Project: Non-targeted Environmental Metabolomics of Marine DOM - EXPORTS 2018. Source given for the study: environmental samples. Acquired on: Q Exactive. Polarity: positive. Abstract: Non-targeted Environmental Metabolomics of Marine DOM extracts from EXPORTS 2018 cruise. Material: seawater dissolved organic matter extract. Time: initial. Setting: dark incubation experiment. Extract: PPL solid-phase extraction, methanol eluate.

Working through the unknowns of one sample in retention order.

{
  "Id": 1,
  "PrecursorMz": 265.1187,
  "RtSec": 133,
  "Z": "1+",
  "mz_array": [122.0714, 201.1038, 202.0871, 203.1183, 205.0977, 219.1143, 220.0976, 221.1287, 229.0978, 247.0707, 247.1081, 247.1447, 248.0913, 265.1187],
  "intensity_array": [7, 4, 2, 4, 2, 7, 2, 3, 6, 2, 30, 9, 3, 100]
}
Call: Tentative composition C13H17N2O4+.
Fragment ions: 265.1187 C13H17N2O4+ precursor; 248.0913 C13H14NO4+ (NH3 lost); 247.1081 C13H15N2O3+ (H2O lost); 229.0978 C13H13N2O2+ (2 H2O lost); 221.1287 C12H17N2O2+ (CO2 lost); 220.0976 C12H14NO3+ (CH3NO lost); 205.0977 C11H13N2O2+ (C2H4O2 lost); 203.1183 C12H15N2O+ (CH2O3 lost); 202.0871 C12H12NO2+ (CH5NO2 lost)

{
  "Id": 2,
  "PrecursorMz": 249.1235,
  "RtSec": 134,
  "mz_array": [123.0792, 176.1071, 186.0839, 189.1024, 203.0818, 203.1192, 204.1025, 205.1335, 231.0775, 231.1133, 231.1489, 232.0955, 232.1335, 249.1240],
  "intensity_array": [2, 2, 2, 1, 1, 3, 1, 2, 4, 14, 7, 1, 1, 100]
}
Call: Composition C13H17N2O3+; not identified further.

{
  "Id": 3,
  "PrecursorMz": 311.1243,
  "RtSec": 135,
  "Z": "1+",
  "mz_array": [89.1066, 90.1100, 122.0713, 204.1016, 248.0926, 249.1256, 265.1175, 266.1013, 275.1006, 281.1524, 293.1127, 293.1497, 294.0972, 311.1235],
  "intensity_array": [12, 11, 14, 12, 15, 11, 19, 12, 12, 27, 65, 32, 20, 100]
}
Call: Likely formula C14H18N2O6 ([M+H]+, ion C14H19N2O6+).
Fragment ions: 311.1235 C14H19N2O6+ precursor; 294.0972 C14H16NO6+ (NH3 lost); 293.1127 C14H17N2O5+ (H2O lost); 265.1175 C13H17N2O4+ (CH2O2 lost); 248.0926 C13H14NO4+ (CH5NO2 lost); 204.1016 C12H14NO2+; 89.1066 C4H13N2+

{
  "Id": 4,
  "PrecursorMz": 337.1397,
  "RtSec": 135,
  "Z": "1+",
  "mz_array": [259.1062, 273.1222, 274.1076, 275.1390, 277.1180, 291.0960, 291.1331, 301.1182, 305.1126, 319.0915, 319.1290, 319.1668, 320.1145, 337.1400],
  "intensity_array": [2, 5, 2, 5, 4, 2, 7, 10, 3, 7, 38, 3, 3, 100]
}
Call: Tentative composition C16H21N2O6+.
Fragment ions: 337.1400 C16H21N2O6+ precursor; 319.1290 C16H19N2O5+ (H2O lost); 305.1126 C15H17N2O5+ (CH4O lost); 301.1182 C16H17N2O4+ (2 H2O lost); 277.1180 C14H17N2O4+ (C2H4O2 lost); 275.1390 C15H19N2O3+ (CH2O3 lost); 274.1076 C15H16NO4+ (CH5NO2 lost)

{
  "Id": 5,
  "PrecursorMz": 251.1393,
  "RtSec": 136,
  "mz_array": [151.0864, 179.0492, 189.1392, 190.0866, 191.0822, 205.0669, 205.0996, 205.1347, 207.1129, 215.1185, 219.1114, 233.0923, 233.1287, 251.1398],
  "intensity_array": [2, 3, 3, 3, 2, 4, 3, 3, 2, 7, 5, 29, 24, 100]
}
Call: Composition C13H19N2O3+; not identified further.

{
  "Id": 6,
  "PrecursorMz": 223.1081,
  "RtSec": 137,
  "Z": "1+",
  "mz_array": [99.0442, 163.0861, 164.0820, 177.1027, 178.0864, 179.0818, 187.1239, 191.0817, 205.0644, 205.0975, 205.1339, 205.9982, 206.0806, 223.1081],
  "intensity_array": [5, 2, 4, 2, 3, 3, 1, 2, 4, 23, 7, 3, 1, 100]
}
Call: Likely formula C11H14N2O3 ([M+H]+, ion C11H15N2O3+).
Fragment ions: 223.1081 C11H15N2O3+ precursor; 206.0806 C11H12NO3+ (NH3 lost); 205.0975 C11H13N2O2+ (H2O lost); 191.0817 C10H11N2O2+ (CH4O lost); 179.0818 C9H11N2O2+ (C2H4O lost); 178.0864 C10H12NO2+ (CH3NO lost); 177.1027 C10H13N2O+ (CH2O2 lost); 163.0861 C9H11N2O+ (C2H4O2 lost); 99.0442 C5H7O2+

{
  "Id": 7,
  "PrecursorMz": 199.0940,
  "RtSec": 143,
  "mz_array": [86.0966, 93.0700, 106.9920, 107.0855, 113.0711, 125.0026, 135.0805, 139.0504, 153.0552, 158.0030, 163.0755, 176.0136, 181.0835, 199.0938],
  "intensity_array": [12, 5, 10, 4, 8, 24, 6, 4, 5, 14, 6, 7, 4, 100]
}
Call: Precursor loses H2O to 181.0835. Small ions: 153.0552 C8H9O3+, 139.0504 C6H7N2O2+. No formula scored well. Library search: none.

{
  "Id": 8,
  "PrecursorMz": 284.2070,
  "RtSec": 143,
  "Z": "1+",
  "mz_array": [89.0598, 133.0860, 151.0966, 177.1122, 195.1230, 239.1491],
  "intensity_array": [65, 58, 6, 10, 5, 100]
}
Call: Tentatively 3,6,9,12,15-Pentaoxaheptadecan-1-ol, CCOCCOCCOCCOCCOCCO (C12H26O6, [M+NH4]+). Class: Organooxygen compounds.
Ranked candidates for C12H26O6 [M+NH4]+: 3,6,9,12,15-Pentaoxaheptadecan-1-ol, CCOCCOCCOCCOCCOCCO: 55%; other: 45%
Fragment ions: 239.1491 C10H23O6+ (C2H7N lost); 195.1230 C8H19O5+ (C4H11NO lost); 151.0966 C6H15O4+; 133.0860 C6H13O3+; 89.0598 C4H9O2+

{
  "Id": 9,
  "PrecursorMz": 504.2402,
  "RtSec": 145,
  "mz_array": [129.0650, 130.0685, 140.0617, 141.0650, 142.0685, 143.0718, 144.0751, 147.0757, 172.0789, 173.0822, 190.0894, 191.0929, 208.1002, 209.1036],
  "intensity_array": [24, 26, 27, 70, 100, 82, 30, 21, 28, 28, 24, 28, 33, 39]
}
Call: Small ions: 173.0822 C9H9N4+. No formula scored well. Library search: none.

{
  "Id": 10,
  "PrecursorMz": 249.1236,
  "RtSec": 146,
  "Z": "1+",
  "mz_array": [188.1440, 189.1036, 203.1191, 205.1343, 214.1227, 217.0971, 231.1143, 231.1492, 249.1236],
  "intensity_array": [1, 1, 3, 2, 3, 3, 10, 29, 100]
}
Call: Composition C13H17N2O3+; not identified further.

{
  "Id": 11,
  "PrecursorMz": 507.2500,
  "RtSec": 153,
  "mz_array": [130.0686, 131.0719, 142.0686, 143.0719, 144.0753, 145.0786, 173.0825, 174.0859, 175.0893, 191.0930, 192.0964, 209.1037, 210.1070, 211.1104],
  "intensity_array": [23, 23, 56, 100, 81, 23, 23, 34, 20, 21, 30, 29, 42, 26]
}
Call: Small ions: 173.0825 C9H9N4+. No formula scored well. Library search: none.

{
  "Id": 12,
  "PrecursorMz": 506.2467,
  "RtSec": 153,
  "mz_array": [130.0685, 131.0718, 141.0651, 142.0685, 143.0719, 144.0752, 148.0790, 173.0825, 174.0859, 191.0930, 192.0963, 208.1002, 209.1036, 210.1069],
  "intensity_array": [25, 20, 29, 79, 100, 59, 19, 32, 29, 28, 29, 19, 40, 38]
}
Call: Small ions: 173.0825 C9H9N4+. No formula scored well. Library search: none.

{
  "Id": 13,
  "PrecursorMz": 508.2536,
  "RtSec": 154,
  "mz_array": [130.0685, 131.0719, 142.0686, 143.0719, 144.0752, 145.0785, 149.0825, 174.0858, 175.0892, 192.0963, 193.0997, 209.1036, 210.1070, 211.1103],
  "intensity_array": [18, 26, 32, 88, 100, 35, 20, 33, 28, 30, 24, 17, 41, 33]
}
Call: Small ions: 149.0825 C7H9N4+. No formula scored well. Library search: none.

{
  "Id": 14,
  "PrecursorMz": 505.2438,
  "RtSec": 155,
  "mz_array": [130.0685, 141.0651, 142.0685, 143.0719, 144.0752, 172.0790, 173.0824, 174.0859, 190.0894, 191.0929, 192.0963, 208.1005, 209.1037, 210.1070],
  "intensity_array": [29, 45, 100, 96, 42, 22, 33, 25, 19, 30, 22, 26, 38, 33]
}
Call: Small ions: 173.0824 C9H9N4+. No formula scored well. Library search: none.

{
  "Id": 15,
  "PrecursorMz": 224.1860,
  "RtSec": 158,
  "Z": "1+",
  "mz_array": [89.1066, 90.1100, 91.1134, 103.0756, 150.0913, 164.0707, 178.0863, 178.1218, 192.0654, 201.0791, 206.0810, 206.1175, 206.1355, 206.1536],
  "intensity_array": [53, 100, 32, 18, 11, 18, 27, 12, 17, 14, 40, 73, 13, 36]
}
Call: No formula scored well. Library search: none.

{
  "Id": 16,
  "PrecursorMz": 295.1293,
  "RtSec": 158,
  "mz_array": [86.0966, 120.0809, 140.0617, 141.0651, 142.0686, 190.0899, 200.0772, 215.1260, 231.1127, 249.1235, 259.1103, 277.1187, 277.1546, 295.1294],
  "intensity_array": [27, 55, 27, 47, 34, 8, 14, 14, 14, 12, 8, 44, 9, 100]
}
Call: Likely formula C14H18N2O5 ([M+H]+, ion C14H19N2O5+).
Fragment ions: 295.1294 C14H19N2O5+ precursor; 277.1187 C14H17N2O4+ (H2O lost); 249.1235 C13H17N2O3+ (CH2O2 lost); 231.1127 C13H15N2O2+ (CH2O2 + H2O lost); 141.0651 C6H9N2O2+; 140.0617 C11H8+•; 120.0809 C8H10N+; 86.0966 C5H12N+

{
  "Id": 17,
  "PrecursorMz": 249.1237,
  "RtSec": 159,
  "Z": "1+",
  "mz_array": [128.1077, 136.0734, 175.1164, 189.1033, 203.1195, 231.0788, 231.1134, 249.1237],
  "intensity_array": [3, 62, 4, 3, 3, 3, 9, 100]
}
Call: Tentative composition C13H17N2O3+.

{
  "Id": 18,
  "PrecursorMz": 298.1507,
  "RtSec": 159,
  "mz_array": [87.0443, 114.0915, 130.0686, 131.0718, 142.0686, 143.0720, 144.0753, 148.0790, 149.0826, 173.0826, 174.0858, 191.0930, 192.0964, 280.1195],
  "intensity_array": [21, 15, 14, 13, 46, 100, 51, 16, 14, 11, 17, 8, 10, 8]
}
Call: Small ions: 149.0826 C7H9N4+, 114.0915 C6H12NO+, 87.0443 C4H7O2+. No formula scored well. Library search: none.

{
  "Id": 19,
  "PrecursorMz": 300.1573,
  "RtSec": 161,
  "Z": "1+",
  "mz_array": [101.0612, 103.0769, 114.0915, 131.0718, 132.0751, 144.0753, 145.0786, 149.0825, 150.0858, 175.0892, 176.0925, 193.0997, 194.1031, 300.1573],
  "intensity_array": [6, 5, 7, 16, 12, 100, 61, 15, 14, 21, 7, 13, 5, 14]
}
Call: Small ions: 149.0825 C7H9N4+, 114.0915 C6H12NO+. No formula scored well. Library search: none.

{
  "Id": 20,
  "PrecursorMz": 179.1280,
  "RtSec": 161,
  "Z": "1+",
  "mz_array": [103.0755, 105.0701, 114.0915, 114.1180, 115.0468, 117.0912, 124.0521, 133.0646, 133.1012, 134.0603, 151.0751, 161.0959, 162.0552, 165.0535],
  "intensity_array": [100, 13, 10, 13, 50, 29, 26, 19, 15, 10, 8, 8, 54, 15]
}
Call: Likely formula C8H18O4 ([M+H]+, ion C8H19O4+).

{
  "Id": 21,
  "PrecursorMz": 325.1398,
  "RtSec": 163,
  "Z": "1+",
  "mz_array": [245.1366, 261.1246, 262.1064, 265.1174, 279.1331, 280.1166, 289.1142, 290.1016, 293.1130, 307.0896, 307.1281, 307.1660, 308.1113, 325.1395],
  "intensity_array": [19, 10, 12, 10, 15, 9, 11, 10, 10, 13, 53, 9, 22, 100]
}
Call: Composition C15H21N2O6+; not identified further.

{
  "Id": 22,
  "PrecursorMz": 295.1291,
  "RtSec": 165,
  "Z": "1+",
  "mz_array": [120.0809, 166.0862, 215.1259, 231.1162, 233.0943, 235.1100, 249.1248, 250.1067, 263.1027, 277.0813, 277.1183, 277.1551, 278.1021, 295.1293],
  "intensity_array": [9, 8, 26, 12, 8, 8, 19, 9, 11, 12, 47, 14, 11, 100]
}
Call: Composition C14H19N2O5+; not identified further. A better scan would help confirm this.
Fragment ions: 295.1293 C14H19N2O5+ precursor; 278.1021 C14H16NO5+ (NH3 lost); 277.1183 C14H17N2O4+ (H2O lost); 263.1027 C13H15N2O4+ (CH4O lost); 250.1067 C13H16NO4+ (CH3NO lost); 166.0862 C9H12NO2+; 120.0809 C8H10N+

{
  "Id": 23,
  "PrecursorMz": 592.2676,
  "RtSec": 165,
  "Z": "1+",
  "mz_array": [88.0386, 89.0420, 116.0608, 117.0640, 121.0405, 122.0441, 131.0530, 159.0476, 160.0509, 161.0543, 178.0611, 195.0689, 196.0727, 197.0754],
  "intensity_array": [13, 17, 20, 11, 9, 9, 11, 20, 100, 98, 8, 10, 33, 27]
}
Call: No formula scored well. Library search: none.

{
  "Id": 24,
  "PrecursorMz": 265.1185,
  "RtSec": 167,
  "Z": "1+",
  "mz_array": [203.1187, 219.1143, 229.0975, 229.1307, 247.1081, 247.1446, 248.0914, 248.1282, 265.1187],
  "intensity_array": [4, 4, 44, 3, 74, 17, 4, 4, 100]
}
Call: Likely formula C13H16N2O4 ([M+H]+, ion C13H17N2O4+).
Fragment ions: 265.1187 C13H17N2O4+ precursor; 248.0914 C13H14NO4+ (NH3 lost); 247.1081 C13H15N2O3+ (H2O lost); 229.0975 C13H13N2O2+ (2 H2O lost); 203.1187 C12H15N2O+ (CH2O3 lost)

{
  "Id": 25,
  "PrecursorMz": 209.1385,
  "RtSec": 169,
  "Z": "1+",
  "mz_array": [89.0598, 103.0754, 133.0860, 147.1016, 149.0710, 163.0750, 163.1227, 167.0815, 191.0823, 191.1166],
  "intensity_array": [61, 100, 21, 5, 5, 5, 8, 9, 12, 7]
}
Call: Formula candidates: C9H21O5+, score 0.60. The first would be C9H20O5 as [M+H]+. If C9H21O5+: main product ions: 147.1016 C7H15O3+, 133.0860 C6H13O3+, 103.0754 C5H11O2+, 89.0598 C4H9O2+. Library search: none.

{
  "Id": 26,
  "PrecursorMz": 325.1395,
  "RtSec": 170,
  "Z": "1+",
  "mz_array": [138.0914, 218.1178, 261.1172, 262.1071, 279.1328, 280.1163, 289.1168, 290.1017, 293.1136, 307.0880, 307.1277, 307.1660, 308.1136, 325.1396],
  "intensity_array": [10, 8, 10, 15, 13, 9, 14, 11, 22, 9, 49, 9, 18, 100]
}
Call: Composition C15H21N2O6+; not identified further.
Fragment ions: 325.1396 C15H21N2O6+ precursor; 308.1136 C15H18NO6+ (NH3 lost); 293.1136 C14H17N2O5+ (CH4O lost); 290.1017 C15H16NO5+ (H2O + NH3 lost); 262.1071 C14H16NO4+ (CH5NO2 lost); 218.1178 C13H16NO2+; 138.0914 C8H12NO+

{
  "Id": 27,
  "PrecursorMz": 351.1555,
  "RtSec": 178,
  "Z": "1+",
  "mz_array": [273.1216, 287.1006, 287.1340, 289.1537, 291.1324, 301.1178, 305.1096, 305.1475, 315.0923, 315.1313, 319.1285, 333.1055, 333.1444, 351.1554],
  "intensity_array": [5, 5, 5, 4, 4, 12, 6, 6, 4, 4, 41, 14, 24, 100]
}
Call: Tentative composition C17H23N2O6+.
Fragment ions: 351.1554 C17H23N2O6+ precursor; 333.1444 C17H21N2O5+ (H2O lost); 319.1285 C16H19N2O5+ (CH4O lost); 301.1178 C16H17N2O4+ (CH6O2 lost); 273.1216 C12H19NO6+•

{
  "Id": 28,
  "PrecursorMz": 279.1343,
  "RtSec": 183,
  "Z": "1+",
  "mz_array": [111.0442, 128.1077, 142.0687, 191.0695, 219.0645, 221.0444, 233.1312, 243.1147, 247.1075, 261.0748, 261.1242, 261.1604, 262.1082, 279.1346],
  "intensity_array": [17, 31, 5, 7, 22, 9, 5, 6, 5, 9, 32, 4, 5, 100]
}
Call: Tentative composition C14H19N2O4+.
Fragment ions: 279.1346 C14H19N2O4+ precursor; 262.1082 C14H16NO4+ (NH3 lost); 261.1242 C14H17N2O3+ (H2O lost); 247.1075 C13H15N2O3+ (CH4O lost); 219.0645 C12H11O4+ (C2H8N2 lost); 191.0695 C11H11O3+ (C3H8N2O lost); 128.1077 C7H14NO+; 111.0442 C6H7O2+

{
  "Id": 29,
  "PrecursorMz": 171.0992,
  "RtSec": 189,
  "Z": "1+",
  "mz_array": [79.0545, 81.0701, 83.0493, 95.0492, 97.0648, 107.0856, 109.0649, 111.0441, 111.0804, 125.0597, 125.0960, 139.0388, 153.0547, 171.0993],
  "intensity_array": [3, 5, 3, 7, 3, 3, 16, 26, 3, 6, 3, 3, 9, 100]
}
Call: Small ions: 125.0597 C7H9O2+, 111.0441 C6H7O2+, 97.0648 C6H9O+, 95.0492 C6H7O+. No formula scored well. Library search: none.
